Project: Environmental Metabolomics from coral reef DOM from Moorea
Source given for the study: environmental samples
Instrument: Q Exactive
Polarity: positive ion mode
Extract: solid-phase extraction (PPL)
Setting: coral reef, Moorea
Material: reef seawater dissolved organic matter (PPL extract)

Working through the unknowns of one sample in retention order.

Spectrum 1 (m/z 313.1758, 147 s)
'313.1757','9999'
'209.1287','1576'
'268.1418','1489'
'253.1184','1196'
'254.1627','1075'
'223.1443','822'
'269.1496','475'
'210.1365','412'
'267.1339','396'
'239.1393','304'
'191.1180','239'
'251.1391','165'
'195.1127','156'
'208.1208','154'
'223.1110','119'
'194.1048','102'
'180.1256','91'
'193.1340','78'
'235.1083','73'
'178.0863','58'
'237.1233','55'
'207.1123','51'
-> Losses from the precursor: C2H6O to 267.1339. Best ion formula, uncertain: C15H25N2O5+.

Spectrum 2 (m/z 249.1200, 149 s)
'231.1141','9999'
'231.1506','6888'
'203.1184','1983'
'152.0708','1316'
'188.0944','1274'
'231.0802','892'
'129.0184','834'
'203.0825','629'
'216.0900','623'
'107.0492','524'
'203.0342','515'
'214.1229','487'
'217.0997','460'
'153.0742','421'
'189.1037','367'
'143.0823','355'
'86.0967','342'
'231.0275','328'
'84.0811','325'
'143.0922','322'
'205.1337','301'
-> Fragments with one fitting formula: 152.0708 C8H10NO2+, 107.0492 C7H7O+. Formula: undetermined. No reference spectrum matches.

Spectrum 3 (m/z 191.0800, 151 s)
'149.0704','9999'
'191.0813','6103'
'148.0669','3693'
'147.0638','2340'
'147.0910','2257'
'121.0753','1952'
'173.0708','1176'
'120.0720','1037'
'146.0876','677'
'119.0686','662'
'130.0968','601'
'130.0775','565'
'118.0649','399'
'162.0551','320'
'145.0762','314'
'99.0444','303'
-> Losses from the precursor: C2H2O to 149.0704, CO2 to 147.0910. Fragments: 173.0708 C10H9N2O+, 149.0704 C8H9N2O+, 147.0910 C9H11N2+, 121.0753 C7H9N2+. Ion C10H11N2O2+, likely [M+H]+ of C10H10N2O2; structure open.

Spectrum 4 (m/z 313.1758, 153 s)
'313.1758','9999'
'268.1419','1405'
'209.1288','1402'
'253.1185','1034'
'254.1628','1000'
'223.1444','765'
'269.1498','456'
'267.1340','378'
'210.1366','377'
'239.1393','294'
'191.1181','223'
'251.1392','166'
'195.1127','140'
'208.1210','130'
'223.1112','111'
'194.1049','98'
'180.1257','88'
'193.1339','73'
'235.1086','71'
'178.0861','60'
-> Losses from the precursor: C2H6O to 267.1340. Best ion formula, uncertain: C15H25N2O5+.

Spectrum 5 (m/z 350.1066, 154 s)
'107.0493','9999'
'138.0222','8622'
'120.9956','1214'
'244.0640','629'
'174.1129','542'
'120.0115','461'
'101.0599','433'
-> Fragments with one fitting formula: 107.0493 C7H7O+. Formula candidates: C17H20NO5S+ (93% of fragment height). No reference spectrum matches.

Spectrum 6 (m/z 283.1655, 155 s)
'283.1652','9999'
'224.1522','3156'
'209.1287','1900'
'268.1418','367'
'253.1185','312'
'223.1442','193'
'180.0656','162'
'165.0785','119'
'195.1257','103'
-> Peaks explained: 253.1185 C12H17N2O4+, 209.1287 C11H17N2O2+. Best ion formula, uncertain: C14H23N2O4+.

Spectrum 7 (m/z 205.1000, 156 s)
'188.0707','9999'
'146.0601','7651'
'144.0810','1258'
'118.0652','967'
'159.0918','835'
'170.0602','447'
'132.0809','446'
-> Formula: undetermined. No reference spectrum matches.

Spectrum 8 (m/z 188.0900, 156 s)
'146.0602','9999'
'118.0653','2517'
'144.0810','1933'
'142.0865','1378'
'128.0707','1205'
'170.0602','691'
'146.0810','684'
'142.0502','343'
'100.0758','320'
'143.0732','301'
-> Fragments: 142.0865 C7H12NO2+, 128.0707 C6H10NO2+. Ion C8H14NO4+, likely [M+H]+ of C8H13NO4; structure open. Much of the strong signal is not assigned to this ion.

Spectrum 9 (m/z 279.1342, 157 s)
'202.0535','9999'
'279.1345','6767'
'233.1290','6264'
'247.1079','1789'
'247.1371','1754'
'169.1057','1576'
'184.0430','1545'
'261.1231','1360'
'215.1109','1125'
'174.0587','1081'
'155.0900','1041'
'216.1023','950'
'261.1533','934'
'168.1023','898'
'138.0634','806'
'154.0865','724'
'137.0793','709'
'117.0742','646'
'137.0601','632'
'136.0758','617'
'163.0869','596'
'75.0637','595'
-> Losses from the precursor: H2O to 261.1231, CH4O to 247.1079, CH2O2 to 233.1290. Composition C14H19N2O4+; not identified further. A better scan would help confirm this.

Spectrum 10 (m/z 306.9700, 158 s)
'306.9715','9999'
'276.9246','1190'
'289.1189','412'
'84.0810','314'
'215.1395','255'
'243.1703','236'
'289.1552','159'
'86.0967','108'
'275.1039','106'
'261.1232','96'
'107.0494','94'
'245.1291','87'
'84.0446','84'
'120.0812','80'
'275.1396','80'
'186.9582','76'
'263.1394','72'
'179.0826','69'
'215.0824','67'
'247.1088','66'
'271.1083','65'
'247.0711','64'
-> Fragments with one fitting formula: 86.0967 C5H12N+, 84.0810 C5H10N+, 84.0446 C4H6NO+. Possible markers: 84.0810 (lysine or pipecolate immonium). Formula: undetermined. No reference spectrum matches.

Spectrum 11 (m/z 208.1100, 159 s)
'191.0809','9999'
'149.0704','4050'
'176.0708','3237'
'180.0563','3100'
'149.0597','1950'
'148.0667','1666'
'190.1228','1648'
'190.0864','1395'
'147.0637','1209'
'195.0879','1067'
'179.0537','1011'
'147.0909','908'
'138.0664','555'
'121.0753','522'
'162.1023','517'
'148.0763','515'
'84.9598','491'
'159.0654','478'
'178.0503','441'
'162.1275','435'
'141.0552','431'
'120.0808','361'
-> Fragments with one fitting formula: 138.0664 C6H8N3O+. Formula: undetermined. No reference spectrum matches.

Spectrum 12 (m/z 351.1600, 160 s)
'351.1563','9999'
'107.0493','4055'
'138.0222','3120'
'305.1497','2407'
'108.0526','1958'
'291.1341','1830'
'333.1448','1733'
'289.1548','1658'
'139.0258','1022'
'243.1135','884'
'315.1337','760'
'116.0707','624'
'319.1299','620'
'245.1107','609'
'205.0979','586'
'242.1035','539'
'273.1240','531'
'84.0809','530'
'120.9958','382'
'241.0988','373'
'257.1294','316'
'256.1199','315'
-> Reads as calcium adduct ion (CaC16H27N2O4+).

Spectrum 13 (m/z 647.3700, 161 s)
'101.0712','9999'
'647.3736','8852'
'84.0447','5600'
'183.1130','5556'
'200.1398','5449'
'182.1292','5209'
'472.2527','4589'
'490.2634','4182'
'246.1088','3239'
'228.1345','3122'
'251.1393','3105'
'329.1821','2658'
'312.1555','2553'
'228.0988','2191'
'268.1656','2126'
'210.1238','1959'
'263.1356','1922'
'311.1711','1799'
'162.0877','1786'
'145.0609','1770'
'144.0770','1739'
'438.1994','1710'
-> Fragments with one fitting formula: 145.0609 C5H9N2O3+, 144.0770 C5H10N3O2+, 101.0712 C4H9N2O+, 84.0447 C4H6NO+. Possible markers: 84.0447 (glutamate or glutamine fragment). Formula: undetermined. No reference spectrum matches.

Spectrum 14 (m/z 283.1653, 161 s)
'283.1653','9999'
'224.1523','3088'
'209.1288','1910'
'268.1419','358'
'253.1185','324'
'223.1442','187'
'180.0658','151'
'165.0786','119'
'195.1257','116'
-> Fragment formulas: 253.1185 C12H17N2O4+, 223.1442 C12H19N2O2+, 209.1288 C11H17N2O2+, 180.0658 C9H10NO3+. Best ion formula, uncertain: C14H23N2O4+.

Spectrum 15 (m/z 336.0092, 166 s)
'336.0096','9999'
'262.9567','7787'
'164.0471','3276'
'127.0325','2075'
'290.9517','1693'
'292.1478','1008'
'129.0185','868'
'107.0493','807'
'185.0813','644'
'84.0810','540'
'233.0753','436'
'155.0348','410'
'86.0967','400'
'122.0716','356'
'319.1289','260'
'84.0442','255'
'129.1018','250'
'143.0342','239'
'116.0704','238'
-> Losses from the precursor: C2H7N to 290.9517. Fragments with one fitting formula: 129.0185 C5H5O4+, 107.0493 C7H7O+, 86.0967 C5H12N+, 84.0810 C5H10N+. Formula: undetermined. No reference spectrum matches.
